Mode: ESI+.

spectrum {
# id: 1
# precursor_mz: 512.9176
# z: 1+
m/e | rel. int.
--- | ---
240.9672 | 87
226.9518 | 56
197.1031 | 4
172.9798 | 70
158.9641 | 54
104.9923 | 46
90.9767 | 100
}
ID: Reads as inorganic or metal-containing ion. Confidence 0.80. It comes off at 64 s.

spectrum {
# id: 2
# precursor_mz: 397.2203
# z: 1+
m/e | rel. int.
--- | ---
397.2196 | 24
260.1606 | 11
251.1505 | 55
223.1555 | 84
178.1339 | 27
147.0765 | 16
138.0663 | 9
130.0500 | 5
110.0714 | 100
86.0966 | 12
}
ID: Tentatively CCC(C)C(NC(=O)C(N)Cc1cnc[nH]1)C(=O)NC(CCC(N)=O)C(=O)O or a related isomer (C17H28N6O5, [M+H]+). Class: Polypeptides. Confidence 0.52. It comes off at 65 s.
Possible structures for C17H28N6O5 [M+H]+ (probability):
CCC(C)C(NC(=O)C(N)Cc1cnc[nH]1)C(=O)NC(CCC(N)=O)C(=O)O: 18%
CC(C)CC(NC(=O)C(N)Cc1cnc[nH]1)C(=O)NC(CCC(N)=O)C(=O)O: 10%
none of these: 72%
Peak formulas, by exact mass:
86.0966: C5H12N+
110.0714: C5H8N3+
130.0500: C5H8NO3+
138.0663: C6H8N3O+
147.0765: C5H11N2O3+
178.1339: C10H16N3+
223.1555: C11H19N4O+
251.1505: C12H19N4O2+
260.1606: C11H22N3O4+
397.2196: C17H29N6O5+ precursor

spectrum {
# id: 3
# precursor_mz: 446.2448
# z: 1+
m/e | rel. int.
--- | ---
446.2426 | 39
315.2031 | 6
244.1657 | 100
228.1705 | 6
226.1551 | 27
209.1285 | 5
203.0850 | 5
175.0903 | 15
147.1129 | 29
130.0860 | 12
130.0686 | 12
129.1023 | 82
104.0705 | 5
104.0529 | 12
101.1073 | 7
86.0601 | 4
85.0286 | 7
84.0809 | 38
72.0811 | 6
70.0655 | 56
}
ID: Likely formula C19H35N5O5S ([M+H]+, ion C19H36N5O5S+). Class: Polypeptides. A better scan would help confirm this. Confidence 0.91. It comes off at 66 s.
Possible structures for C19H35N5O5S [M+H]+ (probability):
CSCCC(N)C(=O)NC(C)C(=O)N1CCCC1C(=O)NC(CCCCN)C(=O)O (in silico): 21%
none of these: 79%
Peak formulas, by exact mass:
70.0655: C4H8N+
72.0811: C4H10N+
84.0809: C5H10N+
85.0286: C4H5O2+
86.0601: C4H8NO+
101.1073: C5H13N2+
104.0529: C4H10NS+
104.0705: C4H10NO2+
129.1023: C6H13N2O+
130.0686: C6H12NS+
130.0860: C6H12NO2+
147.1129: C6H15N2O2+
175.0903: C7H15N2OS+
209.1285: C11H17N2O2+
226.1551: C11H20N3O2+
228.1705: C11H22N3O2+
244.1657: C11H22N3O3+
315.2031: C14H27N4O4+
446.2426: C19H36N5O5S+ precursor

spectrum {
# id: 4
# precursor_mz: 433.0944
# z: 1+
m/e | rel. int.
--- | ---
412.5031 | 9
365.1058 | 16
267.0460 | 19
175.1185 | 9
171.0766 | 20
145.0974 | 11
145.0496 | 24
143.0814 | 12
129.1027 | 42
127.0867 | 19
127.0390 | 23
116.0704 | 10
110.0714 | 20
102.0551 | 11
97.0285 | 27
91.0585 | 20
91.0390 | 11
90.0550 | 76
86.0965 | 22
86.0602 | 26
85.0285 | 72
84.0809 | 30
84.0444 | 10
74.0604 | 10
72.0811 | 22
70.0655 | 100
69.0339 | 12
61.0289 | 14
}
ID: Tentative formulas, best first: C12H21N2O15+, score 0.50. The first would be C12H20N2O15 as [M+H]+. Under C12H21N2O15+: assigned ions: 267.0460 C7H11N2O9+, 171.0766 C7H11N2O3+, 145.0974 C6H13N2O2+, 145.0496 C6H9O4+, 143.0814 C6H11N2O2+, 129.1027 C6H13N2O+, 127.0867 C6H11N2O+, 127.0390 C6H7O3+, 116.0704 C5H10NO2+, 102.0551 C4H8NO2+, 97.0285 C5H5O2+, 91.0390 C3H7O3+, 90.0550 C3H8NO2+, 86.0965 C5H12N+, 86.0602 C4H8NO+, 85.0285 C4H5O2+, 84.0809 C5H10N+, 84.0444 C4H6NO+, 74.0604 C3H8NO+, 72.0811 C4H10N+, 70.0655 C4H8N+, 69.0339 C4H5O+, 61.0289 C2H5O2+. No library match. It comes off at 66 s.

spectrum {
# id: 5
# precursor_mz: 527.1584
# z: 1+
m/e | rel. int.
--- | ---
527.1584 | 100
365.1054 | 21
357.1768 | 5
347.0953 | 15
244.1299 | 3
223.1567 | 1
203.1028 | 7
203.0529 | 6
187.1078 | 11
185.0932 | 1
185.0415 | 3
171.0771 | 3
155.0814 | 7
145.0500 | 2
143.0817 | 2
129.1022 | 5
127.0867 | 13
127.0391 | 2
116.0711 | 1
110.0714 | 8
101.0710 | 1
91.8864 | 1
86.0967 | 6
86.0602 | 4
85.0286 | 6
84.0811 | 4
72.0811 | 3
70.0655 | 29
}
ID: Precursor loses C6H10O5 to 365.1054, C6H12O6 to 347.0953, C12H20O10 to 203.0529. By mass alone: 143.0817 C6H11N2O2+, 129.1022 C6H13N2O+, 127.0867 C6H11N2O+, 127.0391 C6H7O3+, 116.0711 C5H10NO2+, 110.0714 C5H8N3+, 86.0967 C5H12N+, 86.0602 C4H8NO+, 85.0286 C4H5O2+, 84.0811 C5H10N+, 72.0811 C4H10N+, 70.0655 C4H8N+. No confident formula. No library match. It comes off at 67 s.

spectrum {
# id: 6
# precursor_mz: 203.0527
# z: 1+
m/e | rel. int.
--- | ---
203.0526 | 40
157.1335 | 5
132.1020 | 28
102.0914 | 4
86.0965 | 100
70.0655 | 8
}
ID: No confident formula. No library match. It comes off at 68 s.

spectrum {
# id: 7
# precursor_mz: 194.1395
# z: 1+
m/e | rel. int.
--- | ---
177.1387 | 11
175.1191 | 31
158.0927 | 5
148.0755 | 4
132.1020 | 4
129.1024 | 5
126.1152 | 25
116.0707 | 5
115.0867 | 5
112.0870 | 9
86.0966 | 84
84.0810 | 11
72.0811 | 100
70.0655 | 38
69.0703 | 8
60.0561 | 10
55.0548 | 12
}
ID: By mass alone: 115.0867 C5H11N2O+, 112.0870 C5H10N3+, 86.0966 C5H12N+, 72.0811 C4H10N+. Tentative formulas, best first: C9H16N5+, score 0.26; C8H20NO4+, score 0.26. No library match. It comes off at 69 s.

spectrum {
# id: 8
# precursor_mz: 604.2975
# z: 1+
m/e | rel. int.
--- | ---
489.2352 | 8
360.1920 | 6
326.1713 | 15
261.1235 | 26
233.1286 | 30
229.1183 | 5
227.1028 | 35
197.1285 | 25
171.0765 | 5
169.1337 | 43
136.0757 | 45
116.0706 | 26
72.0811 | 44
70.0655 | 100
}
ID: Tentatively beta-casochemotide-1, CC(C)C(NC(=O)C1CCCN1C(=O)C(N)Cc1ccc(O)cc1)C(=O)NC(CCC(=O)O)C(=O)N1CCCC1C(=O)O or a related isomer (C29H41N5O9, [M+H]+). Class: Polypeptides. Confidence 0.53. It comes off at 70 s.
Possible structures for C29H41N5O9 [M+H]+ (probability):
beta-casochemotide-1, CC(C)C(NC(=O)C1CCCN1C(=O)C(N)Cc1ccc(O)cc1)C(=O)NC(CCC(=O)O)C(=O)N1CCCC1C(=O)O: 45%
none of these: 55%
Peak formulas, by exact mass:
70.0655: C4H8N+
72.0811: C4H10N+
116.0706: C5H10NO2+
136.0757: C8H10NO+
169.1337: C9H17N2O+
171.0765: C7H11N2O3+
197.1285: C10H17N2O2+
227.1028: C10H15N2O4+
229.1183: C10H17N2O4+
233.1286: C13H17N2O2+
261.1235: C14H17N2O3+
326.1713: C15H24N3O5+
360.1920: C19H26N3O4+
489.2352: C24H33N4O7+

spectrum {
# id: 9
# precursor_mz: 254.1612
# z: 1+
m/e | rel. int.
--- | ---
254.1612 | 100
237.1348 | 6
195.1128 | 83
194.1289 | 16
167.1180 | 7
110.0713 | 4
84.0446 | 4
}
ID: Tentatively Verpacamide A, NC(N)=NCCCC1NC(=O)C2CCCN2C1=O or a related isomer (C11H19N5O2, [M+H]+). Class: Carboxylic acids and derivatives. Confidence 0.60. It comes off at 70 s.
Possible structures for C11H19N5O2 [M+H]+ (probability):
Verpacamide A, NC(N)=NCCCC1NC(=O)C2CCCN2C1=O: 60%
none of these: 40%
Peak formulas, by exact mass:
84.0446: C4H6NO+
110.0713: C5H8N3+
167.1180: C9H15N2O+ (loss of C2H5N3O)
194.1289: C10H16N3O+ (loss of CH4N2O)
195.1128: C10H15N2O2+ (loss of CH5N3)
237.1348: C11H17N4O2+ (loss of NH3)
254.1612: C11H20N5O2+ precursor

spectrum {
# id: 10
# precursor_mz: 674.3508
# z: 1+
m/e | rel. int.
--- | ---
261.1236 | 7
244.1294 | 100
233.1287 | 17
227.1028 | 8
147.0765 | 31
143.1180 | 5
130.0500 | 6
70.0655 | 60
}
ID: Tentatively CC(N)C(=O)NC(C(=O)N1CCCC1C(=O)NC(Cc1ccc(O)cc1)C(=O)N1CCCC1C(=O)NC(CCC(N)=O)C(=O)O)C(C)C or a related isomer (C32H47N7O9, [M+H]+). Class: Carboxylic acids and derivatives. Confidence 0.52. It comes off at 71 s.
Possible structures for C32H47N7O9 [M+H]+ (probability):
CC(N)C(=O)NC(C(=O)N1CCCC1C(=O)NC(Cc1ccc(O)cc1)C(=O)N1CCCC1C(=O)NC(CCC(N)=O)C(=O)O)C(C)C: 34%
none of these: 66%
Peak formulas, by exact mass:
70.0655: C4H8N+
130.0500: C5H8NO3+
143.1180: C7H15N2O+
147.0765: C5H11N2O3+
227.1028: C10H15N2O4+
233.1287: C13H17N2O2+
244.1294: C10H18N3O4+
261.1236: C14H17N2O3+

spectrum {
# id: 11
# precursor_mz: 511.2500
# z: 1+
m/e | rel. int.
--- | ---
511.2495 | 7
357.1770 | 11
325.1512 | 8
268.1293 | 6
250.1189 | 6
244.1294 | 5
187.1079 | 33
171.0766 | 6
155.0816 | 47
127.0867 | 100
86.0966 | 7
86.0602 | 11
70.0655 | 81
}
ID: Tentatively CC(NC(=O)C1CCCN1C(=O)CNC(=O)C1CC(O)CN1C(=O)C1CCCN1C(=O)CN)C(=O)O or a related isomer (C22H34N6O8, [M+H]+). Class: Polypeptides. Confidence 0.65. It comes off at 73 s.
Possible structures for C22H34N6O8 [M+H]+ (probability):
CC(NC(=O)C1CCCN1C(=O)CNC(=O)C1CC(O)CN1C(=O)C1CCCN1C(=O)CN)C(=O)O: 65%
none of these: 35%
Peak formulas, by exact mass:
70.0655: C4H8N+
86.0602: C4H8NO+
86.0966: C5H12N+
127.0867: C6H11N2O+
155.0816: C7H11N2O2+
171.0766: C7H11N2O3+
187.1079: C8H15N2O3+
244.1294: C10H18N3O4+
250.1189: C12H16N3O3+
268.1293: C12H18N3O4+
325.1512: C14H21N4O5+
357.1770: C15H25N4O6+
511.2495: C22H35N6O8+ precursor

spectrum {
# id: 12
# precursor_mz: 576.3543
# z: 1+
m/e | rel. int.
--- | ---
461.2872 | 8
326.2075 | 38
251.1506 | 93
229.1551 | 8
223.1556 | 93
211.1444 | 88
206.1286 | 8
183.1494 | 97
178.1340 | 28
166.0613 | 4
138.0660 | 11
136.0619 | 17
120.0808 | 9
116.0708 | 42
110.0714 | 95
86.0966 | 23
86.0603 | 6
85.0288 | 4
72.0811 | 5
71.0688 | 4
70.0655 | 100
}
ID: By mass alone: 138.0660 C6H8N3O+, 136.0619 C5H6N5+, 120.0808 C8H10N+, 116.0708 C5H10NO2+, 110.0714 C5H8N3+, 86.0966 C5H12N+, 86.0603 C4H8NO+, 72.0811 C4H10N+, 70.0655 C4H8N+. No confident formula. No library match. It comes off at 74 s.

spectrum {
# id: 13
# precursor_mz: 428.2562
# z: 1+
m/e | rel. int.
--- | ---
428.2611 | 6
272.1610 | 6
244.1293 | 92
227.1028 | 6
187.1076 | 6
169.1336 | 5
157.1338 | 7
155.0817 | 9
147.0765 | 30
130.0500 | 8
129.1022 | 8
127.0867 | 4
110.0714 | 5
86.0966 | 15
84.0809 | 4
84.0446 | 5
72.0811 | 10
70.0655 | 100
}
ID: By mass alone: 157.1338 C8H17N2O+, 155.0817 C7H11N2O2+, 147.0765 C5H11N2O3+, 130.0500 C5H8NO3+, 129.1022 C6H13N2O+, 86.0966 C5H12N+, 72.0811 C4H10N+, 70.0655 C4H8N+. Tentative formulas, best first: C24H34N3O4+, score 0.08. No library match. It comes off at 74 s.

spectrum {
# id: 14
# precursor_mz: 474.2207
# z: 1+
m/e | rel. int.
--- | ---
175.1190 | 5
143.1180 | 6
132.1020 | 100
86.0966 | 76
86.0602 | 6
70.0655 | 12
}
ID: By mass alone: 143.1180 C7H15N2O+, 132.1020 C6H14NO2+, 86.0966 C5H12N+, 86.0602 C4H8NO+, 70.0655 C4H8N+. No confident formula. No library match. It comes off at 77 s.

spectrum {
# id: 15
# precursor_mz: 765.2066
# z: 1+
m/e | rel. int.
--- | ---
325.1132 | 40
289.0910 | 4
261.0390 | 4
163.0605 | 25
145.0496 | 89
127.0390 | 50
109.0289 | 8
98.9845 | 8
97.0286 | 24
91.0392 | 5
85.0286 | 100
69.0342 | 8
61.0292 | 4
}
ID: By mass alone: 127.0390 C6H7O3+, 109.0289 C6H5O2+, 97.0286 C5H5O2+, 91.0392 C3H7O3+, 85.0286 C4H5O2+, 69.0342 C4H5O+. No confident formula. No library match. It comes off at 81 s.

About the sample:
Source given for the study: 818|Bacteroides thetaiotaomicron
Acquired on: Q Exactive
Study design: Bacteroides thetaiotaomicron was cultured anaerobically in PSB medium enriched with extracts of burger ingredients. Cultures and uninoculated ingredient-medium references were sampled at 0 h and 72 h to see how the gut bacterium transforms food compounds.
Medium: PSB
Time: 0 h
Treatment: Buns extract
Method: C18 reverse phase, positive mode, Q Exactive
Extract: C18 SPE, methanol-water (1:1)
Data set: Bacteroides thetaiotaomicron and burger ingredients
